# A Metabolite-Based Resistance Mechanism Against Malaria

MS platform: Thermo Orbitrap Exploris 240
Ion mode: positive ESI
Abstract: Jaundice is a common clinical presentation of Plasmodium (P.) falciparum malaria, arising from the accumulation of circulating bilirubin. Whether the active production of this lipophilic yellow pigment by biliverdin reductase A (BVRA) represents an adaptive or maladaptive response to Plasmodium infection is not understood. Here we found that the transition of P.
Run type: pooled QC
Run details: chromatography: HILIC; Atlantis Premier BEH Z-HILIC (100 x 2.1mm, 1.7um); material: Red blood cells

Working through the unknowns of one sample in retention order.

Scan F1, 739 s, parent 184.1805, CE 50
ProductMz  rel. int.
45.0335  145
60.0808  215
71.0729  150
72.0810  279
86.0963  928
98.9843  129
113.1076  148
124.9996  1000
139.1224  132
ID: Ion formula probably C10H22N3+. The spectrum may be mixed.
Annotated peaks: 60.0808 C3H10N+ | 72.0810 C4H10N+ | 86.0963 C5H12N+ (loss of C5H10N2) | 113.1076 C6H13N2+ (loss of C4H9N) | 139.1224 C8H15N2+ (loss of C2H7N)

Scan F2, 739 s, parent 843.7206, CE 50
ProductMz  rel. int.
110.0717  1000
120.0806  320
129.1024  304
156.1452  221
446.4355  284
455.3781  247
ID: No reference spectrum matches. No formula scored well. By mass alone: 129.1024 C6H13N2O+, 120.0806 C8H10N+, 110.0717 C5H8N3+. Possible markers: 120.0806 (phenylalanine immonium), 110.0717 (histidine immonium). The spectrum may be mixed.

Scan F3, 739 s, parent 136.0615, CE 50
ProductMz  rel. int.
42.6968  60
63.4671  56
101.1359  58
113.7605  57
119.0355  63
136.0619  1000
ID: Ion formula C5H6N5+; adduct and structure open. This scan alone may not settle the call.

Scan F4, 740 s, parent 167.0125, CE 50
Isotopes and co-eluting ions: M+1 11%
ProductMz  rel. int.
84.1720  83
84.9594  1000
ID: Reads as inorganic or metal-containing ion. This scan alone may not settle the call.

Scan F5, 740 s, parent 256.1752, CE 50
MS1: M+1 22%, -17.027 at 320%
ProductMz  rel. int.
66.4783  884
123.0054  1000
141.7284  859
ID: Ion formula C10H26NO6+; adduct and structure open. This ion alone may not settle the call. Some main peaks are unassigned, so the spectrum may be mixed.

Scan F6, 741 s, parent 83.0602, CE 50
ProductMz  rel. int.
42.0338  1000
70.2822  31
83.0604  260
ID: Ion formula C4H7N2+; adduct and structure open. This scan alone may not settle the call.
Annotated peaks: 42.0338 C2H4N+ (loss of C2H3N) | 83.0604 C4H7N2+ (precursor)

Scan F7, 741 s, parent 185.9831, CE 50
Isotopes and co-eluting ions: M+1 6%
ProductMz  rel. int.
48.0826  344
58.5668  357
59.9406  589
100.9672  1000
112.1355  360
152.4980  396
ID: Reads as inorganic or metal-containing ion. This scan alone may not settle the call.

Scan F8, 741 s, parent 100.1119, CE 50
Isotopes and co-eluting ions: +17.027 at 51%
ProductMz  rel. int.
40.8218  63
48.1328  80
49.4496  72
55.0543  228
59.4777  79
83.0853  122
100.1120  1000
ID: Ion formula C6H14N+; adduct and structure open.
Annotated peaks: 55.0543 C4H7+ (loss of C2H7N) | 83.0853 C6H11+ (loss of NH3) | 100.1120 C6H14N+ (precursor)

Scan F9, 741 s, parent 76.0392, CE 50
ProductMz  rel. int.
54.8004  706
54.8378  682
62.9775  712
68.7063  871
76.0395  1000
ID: Ion formula C2H6NO2+; adduct and structure open. Possibly formed in the source. Some main peaks are unassigned, so the spectrum may be mixed.

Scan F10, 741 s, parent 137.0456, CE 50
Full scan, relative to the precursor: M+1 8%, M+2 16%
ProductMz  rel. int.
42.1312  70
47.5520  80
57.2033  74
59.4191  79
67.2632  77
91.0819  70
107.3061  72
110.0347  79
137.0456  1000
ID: Ion formula C5H5N4O+; adduct and structure open. This scan alone may not settle the call.

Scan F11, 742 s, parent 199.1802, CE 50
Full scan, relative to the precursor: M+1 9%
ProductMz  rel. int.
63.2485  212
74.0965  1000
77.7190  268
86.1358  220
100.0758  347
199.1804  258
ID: Likely formula C11H22N2O ([M+H]+, ion C11H23N2O+). Class: Organic carbonic acids and derivatives.
Annotated peaks: 74.0965 C4H12N+ | 100.0758 C5H10NO+ (loss of C6H13N) | 199.1804 C11H23N2O+ (precursor)
Chance of each structure for C11H22N2O [M+H]+: 0.22 3-cyclohexyl-1,1-diethylurea, CCN(CC)C(=O)NC1CCCCC1 | 0.78 other

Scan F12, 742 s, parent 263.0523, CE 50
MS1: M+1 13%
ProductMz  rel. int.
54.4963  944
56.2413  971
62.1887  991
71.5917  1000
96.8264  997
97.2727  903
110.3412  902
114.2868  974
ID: Ion formula probably C6H16O9P+. This scan alone may not settle the call. Some main peaks are unassigned, so the spectrum may be mixed.

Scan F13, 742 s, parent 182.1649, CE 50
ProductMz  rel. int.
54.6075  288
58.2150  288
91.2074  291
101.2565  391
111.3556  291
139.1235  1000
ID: Ion formula C10H20N3+; adduct and structure open. This scan alone may not settle the call. Some main peaks are unassigned, so the spectrum may be mixed.

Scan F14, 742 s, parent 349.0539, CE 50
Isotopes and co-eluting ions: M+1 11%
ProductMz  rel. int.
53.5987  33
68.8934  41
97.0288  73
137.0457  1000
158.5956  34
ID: [M+H]+ of C10H13N4O8P; probably Inosine-5'-monophosphate, O=c1nc[nH]c2c1ncn2C1OC(COP(=O)(O)O)C(O)C1O or a near isomer.
Annotated peaks: 97.0288 C5H5O2+ | 137.0457 C5H5N4O+
Chance of each structure for C10H13N4O8P [M+H]+: 0.30 Inosine-5'-monophosphate, O=c1nc[nH]c2c1ncn2C1OC(COP(=O)(O)O)C(O)C1O | 0.03 Inosine 2'-phosphate, O=c1nc[nH]c2c1ncn2C1OC(CO)C(O)C1OP(=O)(O)O | 0.67 other

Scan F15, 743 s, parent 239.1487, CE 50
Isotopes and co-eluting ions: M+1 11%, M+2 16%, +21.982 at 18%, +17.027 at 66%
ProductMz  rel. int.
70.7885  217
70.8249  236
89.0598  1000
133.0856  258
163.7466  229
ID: Likely formula C10H22O6 ([M+H]+, ion C10H23O6+). This scan alone may not settle the call.
Annotated peaks: 89.0598 C4H9O2+ | 133.0856 C6H13O3+
Chance of each structure for C10H22O6 [M+H]+: 0.30 pentaethylene glycol, OCCOCCOCCOCCOCCO | 0.70 other
